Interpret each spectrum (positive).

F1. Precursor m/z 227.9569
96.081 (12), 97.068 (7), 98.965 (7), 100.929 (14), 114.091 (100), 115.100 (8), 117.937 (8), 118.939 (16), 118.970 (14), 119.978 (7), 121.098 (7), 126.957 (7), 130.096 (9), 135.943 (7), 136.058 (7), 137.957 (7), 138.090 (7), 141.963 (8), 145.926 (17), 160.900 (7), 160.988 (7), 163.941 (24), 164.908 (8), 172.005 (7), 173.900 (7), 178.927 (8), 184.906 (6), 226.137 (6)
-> Neutral losses: CH2O2 + H2O to 163.941. No formula scored well. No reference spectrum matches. Retention time: 0.9 min.

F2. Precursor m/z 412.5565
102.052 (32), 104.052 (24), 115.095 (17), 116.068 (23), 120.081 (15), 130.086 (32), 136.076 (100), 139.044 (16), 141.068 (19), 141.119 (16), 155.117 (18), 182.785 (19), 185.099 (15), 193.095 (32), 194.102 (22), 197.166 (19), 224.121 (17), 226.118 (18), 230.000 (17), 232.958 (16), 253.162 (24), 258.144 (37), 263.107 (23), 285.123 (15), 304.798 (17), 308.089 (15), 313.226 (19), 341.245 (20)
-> Fragments with one fitting formula: 136.076 C8H10NO+, 120.081 C8H10N+. Commonly read as 136.076 (tyrosine immonium), 120.081 (phenylalanine immonium), though other structures fit. No formula scored well. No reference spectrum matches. Retention time: 2.4 min.

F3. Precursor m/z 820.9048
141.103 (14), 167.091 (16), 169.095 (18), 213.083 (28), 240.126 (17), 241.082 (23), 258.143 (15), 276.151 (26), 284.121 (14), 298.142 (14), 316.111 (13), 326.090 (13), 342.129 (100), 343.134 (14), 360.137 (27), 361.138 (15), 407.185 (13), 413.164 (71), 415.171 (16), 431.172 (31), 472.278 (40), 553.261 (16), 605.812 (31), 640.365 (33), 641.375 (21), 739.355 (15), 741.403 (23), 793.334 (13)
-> Fragments with one fitting formula: 141.103 C7H13N2O+. No formula scored well. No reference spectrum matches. Retention time: 2.4 min.

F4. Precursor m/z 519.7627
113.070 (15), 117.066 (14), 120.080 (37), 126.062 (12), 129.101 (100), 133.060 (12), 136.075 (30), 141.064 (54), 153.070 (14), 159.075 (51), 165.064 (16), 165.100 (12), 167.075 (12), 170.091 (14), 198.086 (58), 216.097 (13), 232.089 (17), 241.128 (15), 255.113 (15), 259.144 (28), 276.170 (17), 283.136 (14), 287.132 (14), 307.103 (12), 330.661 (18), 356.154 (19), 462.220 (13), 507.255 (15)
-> Fragments with one fitting formula: 117.066 C4H9N2O2+, 113.070 C5H9N2O+. No formula scored well. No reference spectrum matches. Retention time: 2.5 min.

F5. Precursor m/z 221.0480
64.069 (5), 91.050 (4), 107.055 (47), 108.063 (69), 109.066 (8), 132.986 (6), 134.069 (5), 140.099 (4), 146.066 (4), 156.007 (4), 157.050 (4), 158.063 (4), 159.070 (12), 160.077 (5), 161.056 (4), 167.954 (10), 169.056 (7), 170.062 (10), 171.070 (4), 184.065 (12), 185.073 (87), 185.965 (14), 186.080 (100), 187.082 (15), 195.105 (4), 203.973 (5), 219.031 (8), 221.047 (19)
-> C11H10ClN2O+; most likely C11H9ClN2O as [M+H]+. No structure assigned. Retention time: 2.8 min.

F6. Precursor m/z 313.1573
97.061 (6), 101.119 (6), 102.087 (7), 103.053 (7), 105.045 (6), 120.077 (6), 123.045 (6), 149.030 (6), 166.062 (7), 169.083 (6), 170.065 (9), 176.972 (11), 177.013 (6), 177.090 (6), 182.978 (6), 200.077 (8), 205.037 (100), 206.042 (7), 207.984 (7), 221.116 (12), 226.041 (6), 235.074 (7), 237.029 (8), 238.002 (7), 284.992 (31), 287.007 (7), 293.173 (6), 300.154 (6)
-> Fragments with one fitting formula: 105.045 C6H5N2+, 103.053 C8H7+. No formula scored well. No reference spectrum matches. Retention time: 2.8 min.

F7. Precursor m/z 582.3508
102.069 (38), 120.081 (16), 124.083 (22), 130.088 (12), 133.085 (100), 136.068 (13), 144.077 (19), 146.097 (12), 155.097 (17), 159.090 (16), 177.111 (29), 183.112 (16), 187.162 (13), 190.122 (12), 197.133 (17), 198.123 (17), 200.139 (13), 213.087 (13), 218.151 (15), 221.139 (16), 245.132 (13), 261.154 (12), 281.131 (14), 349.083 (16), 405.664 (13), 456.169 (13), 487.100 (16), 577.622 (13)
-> Fragments with one fitting formula: 146.097 C10H12N+, 120.081 C8H10N+. Commonly read as 120.081 (phenylalanine immonium), though other structures fit. No formula scored well. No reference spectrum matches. Retention time: 2.9 min.

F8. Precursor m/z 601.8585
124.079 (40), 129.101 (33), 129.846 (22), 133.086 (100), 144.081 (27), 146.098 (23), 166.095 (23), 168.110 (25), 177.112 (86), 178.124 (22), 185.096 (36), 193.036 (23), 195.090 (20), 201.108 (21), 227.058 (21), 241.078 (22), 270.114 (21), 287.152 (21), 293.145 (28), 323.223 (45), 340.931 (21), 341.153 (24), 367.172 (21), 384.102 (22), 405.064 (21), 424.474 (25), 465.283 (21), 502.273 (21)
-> Fragments with one fitting formula: 144.081 C10H10N+, 133.086 C6H13O3+. Commonly read as 133.086 (polyethylene glycol unit), though other structures fit. No formula scored well. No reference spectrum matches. Retention time: 2.9 min.

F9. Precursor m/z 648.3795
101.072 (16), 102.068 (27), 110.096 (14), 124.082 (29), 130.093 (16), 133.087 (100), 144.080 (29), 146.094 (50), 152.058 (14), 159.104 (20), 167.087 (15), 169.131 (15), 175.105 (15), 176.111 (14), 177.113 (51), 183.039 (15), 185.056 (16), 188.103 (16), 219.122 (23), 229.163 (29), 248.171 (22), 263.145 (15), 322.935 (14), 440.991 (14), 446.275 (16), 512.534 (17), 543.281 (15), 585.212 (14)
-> Fragments with one fitting formula: 144.080 C10H10N+, 110.096 C7H12N+, 101.072 C4H9N2O+. No formula scored well. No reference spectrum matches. Retention time: 2.9 min.

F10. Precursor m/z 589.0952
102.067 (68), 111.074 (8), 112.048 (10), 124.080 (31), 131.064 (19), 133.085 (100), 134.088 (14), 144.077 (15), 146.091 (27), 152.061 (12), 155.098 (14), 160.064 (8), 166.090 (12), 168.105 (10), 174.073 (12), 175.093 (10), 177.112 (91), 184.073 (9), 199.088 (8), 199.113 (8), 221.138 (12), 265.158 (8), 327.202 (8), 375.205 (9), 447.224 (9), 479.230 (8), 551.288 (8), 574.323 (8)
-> Fragments with one fitting formula: 146.091 C5H12N3O2+. No formula scored well. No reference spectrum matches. Retention time: 3.1 min.

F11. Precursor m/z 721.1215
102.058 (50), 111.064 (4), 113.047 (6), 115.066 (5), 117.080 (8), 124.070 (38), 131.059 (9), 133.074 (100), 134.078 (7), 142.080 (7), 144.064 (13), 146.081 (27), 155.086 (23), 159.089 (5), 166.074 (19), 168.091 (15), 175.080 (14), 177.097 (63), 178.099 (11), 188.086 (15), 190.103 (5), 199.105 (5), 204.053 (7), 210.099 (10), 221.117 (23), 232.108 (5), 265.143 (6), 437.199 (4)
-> Fragments with one fitting formula: 155.086 C12H11+, 146.081 C6H12NO3+. No formula scored well. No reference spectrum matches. Retention time: 3.2 min.

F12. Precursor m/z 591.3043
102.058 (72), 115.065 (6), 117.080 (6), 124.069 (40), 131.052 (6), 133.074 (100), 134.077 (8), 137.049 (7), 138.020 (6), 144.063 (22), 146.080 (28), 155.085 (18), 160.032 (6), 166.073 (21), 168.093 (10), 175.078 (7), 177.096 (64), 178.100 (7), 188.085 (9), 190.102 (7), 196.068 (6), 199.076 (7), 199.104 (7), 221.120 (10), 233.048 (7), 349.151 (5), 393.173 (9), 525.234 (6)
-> Fragments with one fitting formula: 155.085 C12H11+, 146.080 C6H12NO3+. No formula scored well. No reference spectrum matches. Retention time: 3.4 min.

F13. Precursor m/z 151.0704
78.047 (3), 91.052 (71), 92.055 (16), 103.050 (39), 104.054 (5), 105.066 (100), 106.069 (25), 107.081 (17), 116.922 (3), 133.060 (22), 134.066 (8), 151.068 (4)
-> Neutral losses: H2O to 133.060, CO2 to 107.081. Fragments with one fitting formula: 107.081 C3H11N2O2+. No formula scored well. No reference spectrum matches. Retention time: 3.5 min.

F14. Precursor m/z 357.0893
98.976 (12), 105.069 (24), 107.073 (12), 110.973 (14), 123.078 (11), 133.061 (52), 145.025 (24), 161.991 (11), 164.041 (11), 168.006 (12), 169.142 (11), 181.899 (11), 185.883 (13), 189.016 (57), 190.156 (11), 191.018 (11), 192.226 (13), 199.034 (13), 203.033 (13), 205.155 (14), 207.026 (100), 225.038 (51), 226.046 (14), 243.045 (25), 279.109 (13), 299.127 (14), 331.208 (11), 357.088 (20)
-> Ranked ion formulas (unconfirmed): C12H18N2NaO9+ (score 0.20, explains 73%). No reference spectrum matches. Retention time: 3.5 min.

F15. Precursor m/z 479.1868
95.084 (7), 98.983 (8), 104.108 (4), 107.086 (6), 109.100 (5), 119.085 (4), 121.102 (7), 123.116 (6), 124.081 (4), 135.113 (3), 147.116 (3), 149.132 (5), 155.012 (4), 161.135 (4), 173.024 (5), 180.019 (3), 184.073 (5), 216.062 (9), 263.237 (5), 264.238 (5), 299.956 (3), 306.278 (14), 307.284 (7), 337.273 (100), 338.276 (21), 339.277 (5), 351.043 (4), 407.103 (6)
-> Fragments with one fitting formula: 149.132 C11H17+, 121.102 C9H13+, 107.086 C8H11+. No formula scored well. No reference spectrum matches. Retention time: 5.6 min.

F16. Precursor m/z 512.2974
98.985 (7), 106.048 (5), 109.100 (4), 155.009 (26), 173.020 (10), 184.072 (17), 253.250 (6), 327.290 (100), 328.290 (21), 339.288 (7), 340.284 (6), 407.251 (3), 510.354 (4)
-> A weak lead: LPS 17:0, C23H46NO9P, [M+H]+. (p = 0.57). Retention time: 6.2 min.
Peak assignments: m/z 98.985 H4O4P+ | m/z 173.020 C3H10O6P+ | m/z 184.072 C5H15NO4P+ | m/z 327.290 C20H39O3+ | m/z 339.288 C21H39O3+ | m/z 340.284 C20H38NO3+

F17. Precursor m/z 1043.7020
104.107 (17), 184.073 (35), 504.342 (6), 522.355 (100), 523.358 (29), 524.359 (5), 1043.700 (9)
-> Composition C52H105N2O14P2+; not identified further. Some main peaks are unassigned, so the spectrum may be mixed. Retention time: 6.2 min.

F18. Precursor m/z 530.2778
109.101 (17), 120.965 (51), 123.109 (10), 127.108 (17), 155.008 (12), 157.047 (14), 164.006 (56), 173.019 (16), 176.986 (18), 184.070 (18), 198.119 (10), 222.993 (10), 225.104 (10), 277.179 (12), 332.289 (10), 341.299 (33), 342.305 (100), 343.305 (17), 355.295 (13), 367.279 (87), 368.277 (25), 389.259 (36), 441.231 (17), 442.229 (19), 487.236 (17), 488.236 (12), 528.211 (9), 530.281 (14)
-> Neutral losses: C2H8NO4P to 389.259. Fragments with one fitting formula: 109.101 C8H13+. No formula scored well. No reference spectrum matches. Retention time: 6.5 min.

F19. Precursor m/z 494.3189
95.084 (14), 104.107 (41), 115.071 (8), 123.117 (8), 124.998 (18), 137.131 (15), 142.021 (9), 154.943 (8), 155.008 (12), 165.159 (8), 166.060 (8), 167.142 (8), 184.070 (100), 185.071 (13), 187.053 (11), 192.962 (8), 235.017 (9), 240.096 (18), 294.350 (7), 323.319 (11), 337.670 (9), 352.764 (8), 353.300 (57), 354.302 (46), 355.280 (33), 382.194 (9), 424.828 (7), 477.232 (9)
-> Neutral losses: C2H8NO4P to 353.300. Fragments with one fitting formula: 123.117 C9H15+, 104.107 C5H14NO+. Commonly read as 104.107 (choline), though other structures fit. No formula scored well. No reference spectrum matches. Retention time: 6.5 min.

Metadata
Organism: Homo sapiens
MS platform: maXis
Run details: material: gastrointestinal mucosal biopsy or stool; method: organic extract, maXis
Dataset: Human dataset
Keywords: Human, Gastrointestinal tract
